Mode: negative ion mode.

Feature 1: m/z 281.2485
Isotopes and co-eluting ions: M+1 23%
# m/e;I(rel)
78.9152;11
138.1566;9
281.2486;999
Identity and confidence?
Tentative composition C18H33O2-. May be an in-source fragment. Retention time: 6.4 min. Energy setting: 30.

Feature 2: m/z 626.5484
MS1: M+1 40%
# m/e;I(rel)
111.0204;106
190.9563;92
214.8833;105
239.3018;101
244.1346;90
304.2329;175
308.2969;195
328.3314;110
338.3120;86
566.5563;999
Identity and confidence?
Reads as inorganic or metal-containing ion. This scan alone may not settle the call. Retention time: 6.4 min. Energy setting: 30.

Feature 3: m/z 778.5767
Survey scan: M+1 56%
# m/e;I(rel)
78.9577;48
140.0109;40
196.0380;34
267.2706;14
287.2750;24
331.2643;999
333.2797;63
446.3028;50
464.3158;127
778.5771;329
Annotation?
A weak lead: PE O-40:5, C45H82NO7P, [M-H]-. Retention time: 6.4 min. Energy setting: 30.
Peaks:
- 778.5771 precursor
- 464.3158 C23H47NO6P-
- 446.3028 C23H45NO5P-
- 333.2797 C22H37O2-
- 331.2643 C22H35O2-

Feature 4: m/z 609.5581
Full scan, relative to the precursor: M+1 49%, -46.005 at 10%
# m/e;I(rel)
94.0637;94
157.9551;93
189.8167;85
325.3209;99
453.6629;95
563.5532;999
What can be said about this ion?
Tentative composition C37H73N2O4-. Retention time: 6.5 min. Energy setting: 30.
Peaks:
- 563.5532 C36H71N2O2- (loss of CH2O2)

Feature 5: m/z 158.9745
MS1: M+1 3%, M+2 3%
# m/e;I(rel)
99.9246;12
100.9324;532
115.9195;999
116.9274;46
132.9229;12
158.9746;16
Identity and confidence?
Reads as inorganic or metal-containing ion. Retention time: 6.5 min. Energy setting: 30.

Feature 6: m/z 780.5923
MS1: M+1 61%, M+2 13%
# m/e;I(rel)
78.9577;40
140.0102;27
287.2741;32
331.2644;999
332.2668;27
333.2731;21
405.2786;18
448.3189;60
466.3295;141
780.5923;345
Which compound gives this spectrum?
Probably PE O-40:4, C45H84NO7P, as [M-H]-. Retention time: 6.5 min. Energy setting: 30.
Peaks:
- 780.5923 precursor
- 466.3295 C23H49NO6P-
- 448.3189 C23H47NO5P-
- 331.2644 C22H35O2-

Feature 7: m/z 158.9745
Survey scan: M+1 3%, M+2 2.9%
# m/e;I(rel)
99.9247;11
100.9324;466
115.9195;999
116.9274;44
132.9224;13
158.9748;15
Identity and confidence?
Reads as inorganic or metal-containing ion. Retention time: 6.5 min. Energy setting: 30.

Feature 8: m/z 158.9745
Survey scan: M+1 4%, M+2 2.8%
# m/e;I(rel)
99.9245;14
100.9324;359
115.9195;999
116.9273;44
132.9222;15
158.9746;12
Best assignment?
Reads as inorganic or metal-containing ion. Retention time: 6.5 min. Energy setting: 30.

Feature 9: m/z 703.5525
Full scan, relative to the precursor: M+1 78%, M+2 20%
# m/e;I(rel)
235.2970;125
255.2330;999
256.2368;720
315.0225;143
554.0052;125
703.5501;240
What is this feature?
Tentative composition C43H75O7-. Retention time: 6.5 min. Energy setting: 30.

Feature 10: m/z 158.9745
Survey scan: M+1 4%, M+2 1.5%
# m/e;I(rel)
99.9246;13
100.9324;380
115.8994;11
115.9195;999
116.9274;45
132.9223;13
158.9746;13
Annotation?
Reads as inorganic or metal-containing ion. Retention time: 6.6 min. Energy setting: 30.

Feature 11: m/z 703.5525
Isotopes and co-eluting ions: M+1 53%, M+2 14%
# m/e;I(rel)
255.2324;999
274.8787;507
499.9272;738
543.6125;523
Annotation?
Tentative composition C43H75O7-. This scan alone may not settle the call. Much of the strong signal is not assigned to this ion. Retention time: 6.6 min. Energy setting: 30.

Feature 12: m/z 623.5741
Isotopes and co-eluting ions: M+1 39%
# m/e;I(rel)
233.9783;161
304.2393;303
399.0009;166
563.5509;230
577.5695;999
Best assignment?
The ion is C38H75N2O4-. This scan alone may not settle the call. Retention time: 6.6 min. Energy setting: 30.

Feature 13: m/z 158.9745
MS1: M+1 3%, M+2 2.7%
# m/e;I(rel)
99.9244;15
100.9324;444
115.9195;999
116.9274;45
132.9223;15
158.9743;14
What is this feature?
Reads as inorganic or metal-containing ion. Retention time: 6.6 min. Energy setting: 30.

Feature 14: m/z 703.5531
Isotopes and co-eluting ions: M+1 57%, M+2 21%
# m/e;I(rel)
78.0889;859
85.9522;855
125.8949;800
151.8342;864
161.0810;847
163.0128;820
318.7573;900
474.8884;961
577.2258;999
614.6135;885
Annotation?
Tentative composition C43H75O7-. This scan alone may not settle the call. Much of the strong signal is not assigned to this ion. Retention time: 6.6 min. Energy setting: 30.

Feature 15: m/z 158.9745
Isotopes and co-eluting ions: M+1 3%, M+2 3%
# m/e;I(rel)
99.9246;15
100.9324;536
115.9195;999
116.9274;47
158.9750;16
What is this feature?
Reads as inorganic or metal-containing ion. Retention time: 6.7 min. Energy setting: 30.

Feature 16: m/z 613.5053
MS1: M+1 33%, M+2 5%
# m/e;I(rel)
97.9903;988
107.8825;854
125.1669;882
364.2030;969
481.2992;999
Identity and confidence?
Tentative composition C36H69O7-. Much of the strong signal is not assigned to this ion. Retention time: 6.7 min. Energy setting: 30.

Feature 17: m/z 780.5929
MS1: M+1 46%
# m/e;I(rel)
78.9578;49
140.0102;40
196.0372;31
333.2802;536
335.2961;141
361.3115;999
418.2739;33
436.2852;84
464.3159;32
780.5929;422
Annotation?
A weak lead: PE O-40:4, C45H84NO7P, [M-H]-. Retention time: 6.7 min. Energy setting: 30.
Peaks:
- 780.5929 precursor
- 361.3115 C24H41O2-
- 335.2961 C22H39O2-
- 333.2802 C22H37O2-

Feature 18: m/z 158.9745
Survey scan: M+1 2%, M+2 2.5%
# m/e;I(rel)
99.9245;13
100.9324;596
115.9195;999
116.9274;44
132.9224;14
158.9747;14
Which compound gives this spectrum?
Reads as inorganic or metal-containing ion. Retention time: 6.7 min. Energy setting: 30.

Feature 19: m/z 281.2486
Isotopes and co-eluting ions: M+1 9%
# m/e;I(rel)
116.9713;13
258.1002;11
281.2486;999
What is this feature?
The ion is C18H33O2-. May be an in-source fragment. Retention time: 6.7 min. Energy setting: 30.

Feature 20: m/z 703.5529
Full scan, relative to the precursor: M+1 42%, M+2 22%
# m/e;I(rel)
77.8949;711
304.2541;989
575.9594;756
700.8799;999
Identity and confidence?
Tentative composition C43H75O7-. This scan alone may not settle the call. Much of the strong signal is not assigned to this ion. Retention time: 6.7 min. Energy setting: 30.

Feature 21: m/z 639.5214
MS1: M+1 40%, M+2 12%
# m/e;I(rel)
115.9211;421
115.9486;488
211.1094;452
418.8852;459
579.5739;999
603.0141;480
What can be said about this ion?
Reads as inorganic or metal-containing ion. This scan alone may not settle the call. Retention time: 6.7 min. Energy setting: 30.

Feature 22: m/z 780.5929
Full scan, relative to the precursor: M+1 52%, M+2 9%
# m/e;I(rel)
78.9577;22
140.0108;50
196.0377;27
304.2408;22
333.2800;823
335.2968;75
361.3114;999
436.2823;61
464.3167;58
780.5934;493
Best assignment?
A weak lead: PE O-40:4, C45H84NO7P, [M-H]-. Retention time: 6.7 min. Energy setting: 30.
Peaks:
- 780.5934 precursor
- 436.2823 C21H43NO6P-
- 361.3114 C24H41O2-
- 333.2800 C22H37O2-
- 140.0108 C2H7NO4P-

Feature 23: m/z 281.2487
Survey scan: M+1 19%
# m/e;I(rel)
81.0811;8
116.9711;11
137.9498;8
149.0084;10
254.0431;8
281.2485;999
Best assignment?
Tentative composition C18H33O2-. May be an in-source fragment. Retention time: 6.8 min. Energy setting: 30.

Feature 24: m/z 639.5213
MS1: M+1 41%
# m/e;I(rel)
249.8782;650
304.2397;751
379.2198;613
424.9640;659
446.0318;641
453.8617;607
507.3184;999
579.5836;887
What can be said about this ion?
Reads as inorganic or metal-containing ion. This scan alone may not settle the call. Retention time: 6.8 min. Energy setting: 30.

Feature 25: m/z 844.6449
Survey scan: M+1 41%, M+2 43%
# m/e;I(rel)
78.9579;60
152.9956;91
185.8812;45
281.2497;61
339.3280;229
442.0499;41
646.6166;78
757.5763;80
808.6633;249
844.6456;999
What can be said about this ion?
Tentative composition C47H91NO9P-. This spectrum alone may not be enough to confirm it. Retention time: 6.8 min. Energy setting: 30.

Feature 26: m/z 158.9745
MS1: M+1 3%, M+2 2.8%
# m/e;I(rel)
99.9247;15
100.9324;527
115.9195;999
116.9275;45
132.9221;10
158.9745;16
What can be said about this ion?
Reads as inorganic or metal-containing ion. Retention time: 6.8 min. Energy setting: 30.

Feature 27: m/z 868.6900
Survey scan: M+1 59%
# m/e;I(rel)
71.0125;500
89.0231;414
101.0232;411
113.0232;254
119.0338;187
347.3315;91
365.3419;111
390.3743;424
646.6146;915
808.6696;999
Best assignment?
The ion is C50H94NO10-. Retention time: 6.8 min. Energy setting: 30.

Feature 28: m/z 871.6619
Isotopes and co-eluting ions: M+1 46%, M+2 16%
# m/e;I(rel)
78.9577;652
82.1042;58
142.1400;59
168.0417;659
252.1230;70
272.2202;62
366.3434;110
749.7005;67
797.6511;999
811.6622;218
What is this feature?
Unassigned. Retention time: 6.8 min. Energy setting: 30.

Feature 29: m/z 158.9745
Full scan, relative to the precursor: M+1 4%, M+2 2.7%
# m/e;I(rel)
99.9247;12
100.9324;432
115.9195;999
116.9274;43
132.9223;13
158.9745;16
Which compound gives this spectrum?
Reads as inorganic or metal-containing ion. Retention time: 6.8 min. Energy setting: 30.

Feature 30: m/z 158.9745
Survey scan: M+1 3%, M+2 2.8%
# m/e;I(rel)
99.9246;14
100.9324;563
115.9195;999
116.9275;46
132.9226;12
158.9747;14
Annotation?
Reads as inorganic or metal-containing ion. Retention time: 6.9 min. Energy setting: 30.

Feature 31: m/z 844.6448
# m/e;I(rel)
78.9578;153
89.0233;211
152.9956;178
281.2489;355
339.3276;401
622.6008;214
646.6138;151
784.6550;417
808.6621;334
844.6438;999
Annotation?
Tentative composition C47H91NO9P-. This spectrum alone may not be enough to confirm it. Retention time: 6.9 min. Energy setting: 30.

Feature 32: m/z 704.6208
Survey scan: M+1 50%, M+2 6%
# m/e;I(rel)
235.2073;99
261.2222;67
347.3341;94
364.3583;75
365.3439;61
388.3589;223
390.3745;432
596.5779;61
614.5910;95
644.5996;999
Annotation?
A weak lead: Cer 42:3;O2, C42H79NO3, [M+CH3COO]-. Retention time: 6.9 min. Energy setting: 30.
Peaks:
- 644.5996 C42H78NO3- (loss of C2H4O2)
- 596.5779 C41H74NO- (loss of C3H8O4)
- 390.3745 C26H48NO-
- 388.3589 C26H46NO-
- 364.3583 C24H46NO-
- 261.2222 C18H29O-
- 235.2073 C16H27O-

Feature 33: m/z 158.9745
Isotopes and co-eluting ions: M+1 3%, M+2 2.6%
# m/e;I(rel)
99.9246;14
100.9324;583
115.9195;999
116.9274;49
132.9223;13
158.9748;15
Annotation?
Reads as inorganic or metal-containing ion. Retention time: 6.9 min. Energy setting: 30.

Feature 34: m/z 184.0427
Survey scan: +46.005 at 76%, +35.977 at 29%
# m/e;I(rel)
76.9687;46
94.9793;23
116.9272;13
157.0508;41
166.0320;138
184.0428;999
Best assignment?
Mass differences fit H2O to 166.0320. Retention time: 6.9 min. Energy setting: 30.

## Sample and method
Organism: Homo sapiens
Mass spectrometer: Thermo Q Exactive HF hybrid Orbitrap
Material: iPSC-derived cardiomyocytes
Method: reversed phase C18, negative mode
Treatment: fatty acid supplementation
Time: 12 days
Genotype: HADHA mutant
Mass range: lowmz
Dataset: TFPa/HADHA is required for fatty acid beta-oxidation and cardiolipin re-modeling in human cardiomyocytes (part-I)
